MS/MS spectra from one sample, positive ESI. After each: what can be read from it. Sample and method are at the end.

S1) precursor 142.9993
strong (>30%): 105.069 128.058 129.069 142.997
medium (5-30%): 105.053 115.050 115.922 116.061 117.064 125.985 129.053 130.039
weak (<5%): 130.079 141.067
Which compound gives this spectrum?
No confident match or formula. Retention time: 7.8 min. Collision energy 9.

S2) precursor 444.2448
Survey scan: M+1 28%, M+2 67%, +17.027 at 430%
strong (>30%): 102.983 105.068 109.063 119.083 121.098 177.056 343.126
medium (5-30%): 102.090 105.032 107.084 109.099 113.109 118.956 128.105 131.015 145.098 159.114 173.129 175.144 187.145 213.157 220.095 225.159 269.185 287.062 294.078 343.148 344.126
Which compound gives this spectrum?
Low-mass fragments fit 109.099 C8H13+, 107.084 C8H11+. Retention time: 7.8 min. Collision energy 33.

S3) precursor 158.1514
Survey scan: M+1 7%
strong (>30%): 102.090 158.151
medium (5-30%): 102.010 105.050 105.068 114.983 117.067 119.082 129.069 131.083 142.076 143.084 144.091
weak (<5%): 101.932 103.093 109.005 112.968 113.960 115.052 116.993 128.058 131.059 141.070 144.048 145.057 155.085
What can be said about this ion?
Precursor loses C4H8 to 102.090. Retention time: 7.8 min. Collision energy 10.

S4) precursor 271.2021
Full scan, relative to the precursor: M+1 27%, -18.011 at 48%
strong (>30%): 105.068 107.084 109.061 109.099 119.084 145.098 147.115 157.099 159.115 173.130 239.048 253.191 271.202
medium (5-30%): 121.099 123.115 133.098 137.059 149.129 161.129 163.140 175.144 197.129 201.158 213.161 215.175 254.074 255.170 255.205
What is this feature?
The ion is C19H27O+. Possibly formed in the source. Much of the strong signal is not assigned to this ion. Retention time: 7.8 min. Collision energy 19.

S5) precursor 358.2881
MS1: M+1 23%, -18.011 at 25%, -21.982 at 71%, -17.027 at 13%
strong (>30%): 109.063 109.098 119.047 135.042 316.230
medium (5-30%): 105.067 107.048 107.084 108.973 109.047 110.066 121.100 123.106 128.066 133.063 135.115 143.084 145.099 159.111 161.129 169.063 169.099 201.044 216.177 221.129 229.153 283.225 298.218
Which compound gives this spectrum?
Low-mass fragments fit 145.099 C11H13+, 143.084 C11H11+, 135.115 C10H15+, 121.100 C9H13+. Retention time: 7.8 min. Collision energy 26.2.

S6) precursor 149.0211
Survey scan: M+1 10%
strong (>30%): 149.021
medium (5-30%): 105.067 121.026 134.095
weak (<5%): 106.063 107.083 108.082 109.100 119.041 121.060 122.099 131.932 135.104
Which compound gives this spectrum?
Precursor loses CO to 121.026. Retention time: 7.8 min. Collision energy 9.

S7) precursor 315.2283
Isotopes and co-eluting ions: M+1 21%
strong (>30%): 109.064 [C7H9O+]
medium (5-30%): 123.079 [C8H11O+] 297.217 315.227 [precursor]
weak (<5%): 105.069 107.084 109.101 110.067 111.078 119.083 121.062 121.099 123.114 133.098 137.093 145.099 147.113 159.114 161.129 171.115 173.130 177.125 187.107 187.145 227.177 239.177 255.208 279.206
What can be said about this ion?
Tentatively progesterone, CC(=O)C1CCC2C3CCC4=CC(=O)CCC4(C)C3CCC12C (C21H30O2, [M+H]+). Likely class: Steroids and steroid derivatives. Retention time: 7.9 min. Collision energy 23.
Structure candidates for C21H30O2 [M+H]+, most likely first: progesterone, CC(=O)C1CCC2C3CCC4=CC(=O)CCC4(C)C3CCC12C 59%; C=C1CCC(O)CC1=CC=C1CCCC2(C)C(C(C)=O)CCC12 8%; CC(=O)C1CCC2C1CCC1(C)C2CCC2=CC(=O)CCC21C 7%; CC(C)C12CCC3C(CCC4=CC(=O)CCC43C)C1CCC2=O 4%; other 22%

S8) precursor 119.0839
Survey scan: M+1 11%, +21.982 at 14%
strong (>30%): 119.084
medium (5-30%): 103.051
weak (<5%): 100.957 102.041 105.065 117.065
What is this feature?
The ion is C9H11+. A better scan would help confirm this. Retention time: 7.9 min. Collision energy 7.

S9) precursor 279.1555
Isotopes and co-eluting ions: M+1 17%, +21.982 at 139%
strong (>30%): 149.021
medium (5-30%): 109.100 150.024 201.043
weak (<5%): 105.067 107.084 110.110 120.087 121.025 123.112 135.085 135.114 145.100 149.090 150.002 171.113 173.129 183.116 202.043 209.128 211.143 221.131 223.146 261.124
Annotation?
The ion is C16H23O4+. A better scan would help confirm this. Much of the strong signal is not assigned to this ion. Retention time: 7.9 min. Collision energy 20.

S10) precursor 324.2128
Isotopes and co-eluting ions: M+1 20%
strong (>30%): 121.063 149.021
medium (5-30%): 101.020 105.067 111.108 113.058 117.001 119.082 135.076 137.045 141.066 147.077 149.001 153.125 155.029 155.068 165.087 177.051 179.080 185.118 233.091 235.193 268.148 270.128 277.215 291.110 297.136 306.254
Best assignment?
The ion is C18H30NO4+. A better scan would help confirm this. Retention time: 8.0 min. Collision energy 23.

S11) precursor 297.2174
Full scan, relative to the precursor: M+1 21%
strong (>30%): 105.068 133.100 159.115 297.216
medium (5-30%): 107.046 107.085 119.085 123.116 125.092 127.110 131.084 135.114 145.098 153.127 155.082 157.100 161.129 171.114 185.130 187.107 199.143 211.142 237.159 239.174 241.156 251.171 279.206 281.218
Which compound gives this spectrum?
Precursor loses H2O to 279.206, C4H8 to 241.156. Low-mass fragments fit 159.115 C12H15+, 133.100 C10H13+, 131.084 C10H11+, 123.116 C9H15+, 119.085 C9H11+, 107.085 C8H11+. Retention time: 8.0 min. Collision energy 21.

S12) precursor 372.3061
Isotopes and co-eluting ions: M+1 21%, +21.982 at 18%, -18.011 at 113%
strong (>30%): 109.064 [C7H9O+] 268.259
medium (5-30%): 105.070 [C8H9+] 109.098 121.063 [C8H9O+] 121.099 123.079 [C8H11O+] 123.114 144.099 147.113 149.129 165.088 192.143 211.199 213.158 227.174 255.206 297.216 315.227
weak (<5%): 119.050 135.112 137.099 159.115 212.201 217.192 223.146 233.183 279.207
What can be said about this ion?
Best ion formula, uncertain: C21H42NO4+. A better scan would help confirm this. Retention time: 8.1 min. Collision energy 27.

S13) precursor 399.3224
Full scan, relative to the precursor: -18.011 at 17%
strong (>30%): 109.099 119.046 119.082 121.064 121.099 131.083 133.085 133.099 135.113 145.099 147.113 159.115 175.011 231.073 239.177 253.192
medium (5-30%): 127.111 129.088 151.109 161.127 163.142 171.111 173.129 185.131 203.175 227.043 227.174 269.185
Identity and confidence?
The ion is C27H43O2+. A better scan would help confirm this. Much of the strong signal is not assigned to this ion. Retention time: 8.1 min. Collision energy 29.

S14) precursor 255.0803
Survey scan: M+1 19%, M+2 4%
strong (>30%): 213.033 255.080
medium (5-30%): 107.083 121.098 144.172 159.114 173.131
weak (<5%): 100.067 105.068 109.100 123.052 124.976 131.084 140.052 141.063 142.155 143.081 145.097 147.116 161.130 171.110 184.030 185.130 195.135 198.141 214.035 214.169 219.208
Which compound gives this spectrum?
Precursor loses C3H6 to 213.033. Retention time: 8.1 min. Collision energy 18.

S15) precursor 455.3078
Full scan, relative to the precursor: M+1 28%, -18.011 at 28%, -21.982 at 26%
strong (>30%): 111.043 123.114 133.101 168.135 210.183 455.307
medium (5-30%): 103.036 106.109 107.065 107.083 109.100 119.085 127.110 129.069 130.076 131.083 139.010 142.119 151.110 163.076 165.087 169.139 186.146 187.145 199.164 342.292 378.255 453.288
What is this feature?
Low-mass fragments fit 129.069 C10H9+, 119.085 C9H11+, 109.100 C8H13+. Retention time: 8.1 min. Collision energy 34.

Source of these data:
Organism: Homo sapiens
Instrument: Agilent 6550 QTOF
Material: follicular fluid
Method: RPLC positive mode
Sample metadata: fertility status: Control; sample source: Follicular fluid
Dataset: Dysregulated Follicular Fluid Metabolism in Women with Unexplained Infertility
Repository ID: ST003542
